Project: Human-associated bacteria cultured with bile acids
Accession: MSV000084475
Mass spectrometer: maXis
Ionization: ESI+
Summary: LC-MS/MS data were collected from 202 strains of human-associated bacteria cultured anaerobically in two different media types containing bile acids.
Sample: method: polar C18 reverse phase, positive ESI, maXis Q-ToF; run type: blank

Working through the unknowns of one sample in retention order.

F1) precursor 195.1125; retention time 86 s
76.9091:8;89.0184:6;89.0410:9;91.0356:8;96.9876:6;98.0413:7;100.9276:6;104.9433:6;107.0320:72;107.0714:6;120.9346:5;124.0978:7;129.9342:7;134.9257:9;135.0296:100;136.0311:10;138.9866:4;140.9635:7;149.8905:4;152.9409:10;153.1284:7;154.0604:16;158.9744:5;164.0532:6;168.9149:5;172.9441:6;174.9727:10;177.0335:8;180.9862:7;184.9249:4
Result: Ion formula probably C10H15N2O2+. Some main peaks are unassigned, so the spectrum may be mixed.

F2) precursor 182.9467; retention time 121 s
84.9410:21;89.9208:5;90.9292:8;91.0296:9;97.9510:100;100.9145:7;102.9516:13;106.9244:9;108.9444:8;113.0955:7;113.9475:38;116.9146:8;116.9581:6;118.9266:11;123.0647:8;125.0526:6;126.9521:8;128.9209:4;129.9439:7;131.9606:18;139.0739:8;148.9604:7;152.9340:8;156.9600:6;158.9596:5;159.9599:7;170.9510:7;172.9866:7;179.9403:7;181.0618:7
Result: Reads as inorganic or metal-containing ion. Confidence 0.65.

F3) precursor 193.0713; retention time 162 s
79.0350:26;82.0437:6;87.9919:7;90.8840:6;102.9558:6;104.0128:10;106.8841:6;107.0329:85 = C3H7O4+ (C4H6O2 lost);107.1236:6;107.9114:6;113.9193:5;113.9451:8;115.0383:3;117.9181:8;120.0647:7;121.0492:4 = C4H9O4+ (C3H4O2 lost);122.0045:7;128.9495:7;135.0291:100 = C4H7O5+ (C3H6O lost);136.1715:5;137.0910:8;143.0008:7;145.0320:9;149.0291:6;149.8895:6;150.0780:7;165.9290:7;176.8881:6;184.9993:5;187.0135:5;190.8845:4
Result: Ion formula probably C7H13O6+. Confidence 0.55.

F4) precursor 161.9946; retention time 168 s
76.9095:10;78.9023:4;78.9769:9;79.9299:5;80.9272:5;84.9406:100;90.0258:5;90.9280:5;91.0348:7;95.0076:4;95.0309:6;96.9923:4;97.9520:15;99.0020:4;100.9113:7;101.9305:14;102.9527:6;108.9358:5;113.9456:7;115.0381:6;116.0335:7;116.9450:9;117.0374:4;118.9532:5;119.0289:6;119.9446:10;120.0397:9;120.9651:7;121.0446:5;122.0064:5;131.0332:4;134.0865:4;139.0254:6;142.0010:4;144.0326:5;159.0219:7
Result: Formula: undetermined. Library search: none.

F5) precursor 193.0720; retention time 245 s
84.9407:5;86.9808:4;91.0350:5;92.0438:8;98.0416:4;98.9398:10;105.0526:12;107.0325:30;109.9092:6;135.0285:100 = C4H7O5+ (C3H6O lost);136.0350:4;137.9474:6;137.9889:6;148.9285:4;150.0865:7;150.9191:7;150.9614:5;152.9375:7;162.9037:5;176.0661:3
Result: Ion formula probably C7H13O6+. This scan alone may not settle the call. Confidence 0.74.

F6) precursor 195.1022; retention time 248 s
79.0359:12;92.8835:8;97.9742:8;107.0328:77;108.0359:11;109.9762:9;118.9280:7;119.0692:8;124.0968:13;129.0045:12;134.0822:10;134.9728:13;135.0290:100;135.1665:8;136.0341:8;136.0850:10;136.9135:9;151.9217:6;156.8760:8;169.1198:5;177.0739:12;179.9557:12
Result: Ion formula probably C11H15O3+. This scan alone may not settle the call. Some main peaks are unassigned, so the spectrum may be mixed.

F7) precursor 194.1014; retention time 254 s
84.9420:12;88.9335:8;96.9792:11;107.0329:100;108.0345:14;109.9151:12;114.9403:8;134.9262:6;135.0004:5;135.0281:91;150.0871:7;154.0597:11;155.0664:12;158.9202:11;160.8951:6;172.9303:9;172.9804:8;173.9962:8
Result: Neutral losses: C3H9N to 135.0281. Formula: undetermined. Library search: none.

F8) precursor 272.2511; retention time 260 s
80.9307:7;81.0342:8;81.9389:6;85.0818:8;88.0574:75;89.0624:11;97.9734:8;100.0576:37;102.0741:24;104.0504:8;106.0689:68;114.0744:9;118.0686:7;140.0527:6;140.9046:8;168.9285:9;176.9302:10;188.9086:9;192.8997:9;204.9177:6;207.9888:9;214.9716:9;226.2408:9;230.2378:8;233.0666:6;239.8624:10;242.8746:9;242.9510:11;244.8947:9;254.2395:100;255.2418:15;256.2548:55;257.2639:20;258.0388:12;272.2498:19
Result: Neutral losses: H2O to 254.2395. Formula: undetermined. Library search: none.

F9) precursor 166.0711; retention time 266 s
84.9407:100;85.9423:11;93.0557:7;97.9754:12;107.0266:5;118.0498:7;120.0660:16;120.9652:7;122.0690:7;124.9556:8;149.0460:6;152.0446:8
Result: Neutral losses: CH2O2 to 120.0660. Formula: undetermined. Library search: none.

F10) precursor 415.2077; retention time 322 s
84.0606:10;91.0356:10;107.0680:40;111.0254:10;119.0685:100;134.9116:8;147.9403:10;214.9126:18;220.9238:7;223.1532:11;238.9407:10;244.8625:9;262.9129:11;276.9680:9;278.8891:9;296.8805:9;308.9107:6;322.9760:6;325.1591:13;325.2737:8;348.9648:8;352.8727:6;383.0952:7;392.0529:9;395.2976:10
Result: Ion formula probably C22H32NaO6+. This scan alone may not settle the call.

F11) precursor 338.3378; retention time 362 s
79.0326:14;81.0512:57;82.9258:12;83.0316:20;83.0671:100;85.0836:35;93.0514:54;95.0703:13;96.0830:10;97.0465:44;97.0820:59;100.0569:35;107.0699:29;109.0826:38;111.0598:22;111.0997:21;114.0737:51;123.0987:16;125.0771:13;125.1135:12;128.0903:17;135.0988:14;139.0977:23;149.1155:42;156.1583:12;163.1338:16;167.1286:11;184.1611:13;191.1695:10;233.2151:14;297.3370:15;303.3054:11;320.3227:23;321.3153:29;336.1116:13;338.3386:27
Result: Formula: undetermined. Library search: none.

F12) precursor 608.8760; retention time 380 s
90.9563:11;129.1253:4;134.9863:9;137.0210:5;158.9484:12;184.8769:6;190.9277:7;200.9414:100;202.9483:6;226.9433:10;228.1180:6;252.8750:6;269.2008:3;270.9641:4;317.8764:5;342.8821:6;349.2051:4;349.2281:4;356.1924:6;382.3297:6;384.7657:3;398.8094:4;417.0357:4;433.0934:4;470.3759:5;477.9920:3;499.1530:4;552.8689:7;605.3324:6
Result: Reads as inorganic or metal-containing ion. Confidence 0.65.

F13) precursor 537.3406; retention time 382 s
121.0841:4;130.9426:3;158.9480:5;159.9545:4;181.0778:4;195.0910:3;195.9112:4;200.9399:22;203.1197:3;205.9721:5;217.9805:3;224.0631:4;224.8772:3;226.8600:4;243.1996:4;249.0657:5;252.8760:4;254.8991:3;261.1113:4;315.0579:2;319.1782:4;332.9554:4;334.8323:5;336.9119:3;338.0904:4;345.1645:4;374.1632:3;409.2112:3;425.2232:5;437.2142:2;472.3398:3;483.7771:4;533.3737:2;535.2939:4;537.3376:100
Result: Ion formula probably C28H50NaO8+. This scan alone may not settle the call.

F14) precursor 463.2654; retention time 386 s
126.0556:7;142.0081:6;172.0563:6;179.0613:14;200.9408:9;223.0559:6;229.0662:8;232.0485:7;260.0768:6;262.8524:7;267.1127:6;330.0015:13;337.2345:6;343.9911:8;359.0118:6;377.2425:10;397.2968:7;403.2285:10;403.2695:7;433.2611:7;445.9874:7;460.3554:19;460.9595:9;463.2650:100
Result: Ion formula probably C24H40NaO7+. This scan alone may not settle the call.

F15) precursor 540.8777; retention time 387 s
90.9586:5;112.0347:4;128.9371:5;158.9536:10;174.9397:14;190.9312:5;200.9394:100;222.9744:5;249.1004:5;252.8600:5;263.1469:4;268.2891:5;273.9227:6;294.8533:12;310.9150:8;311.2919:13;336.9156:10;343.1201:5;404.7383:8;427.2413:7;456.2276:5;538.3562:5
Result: Reads as inorganic or metal-containing ion. Confidence 0.65.

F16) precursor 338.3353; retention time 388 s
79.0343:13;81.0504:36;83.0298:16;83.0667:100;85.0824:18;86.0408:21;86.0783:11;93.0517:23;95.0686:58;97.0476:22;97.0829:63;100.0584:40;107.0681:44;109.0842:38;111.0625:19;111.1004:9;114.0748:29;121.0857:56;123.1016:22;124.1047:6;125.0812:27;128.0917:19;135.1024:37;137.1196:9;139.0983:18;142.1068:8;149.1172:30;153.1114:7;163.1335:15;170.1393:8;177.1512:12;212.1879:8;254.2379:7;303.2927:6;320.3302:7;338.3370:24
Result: Formula: undetermined. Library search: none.
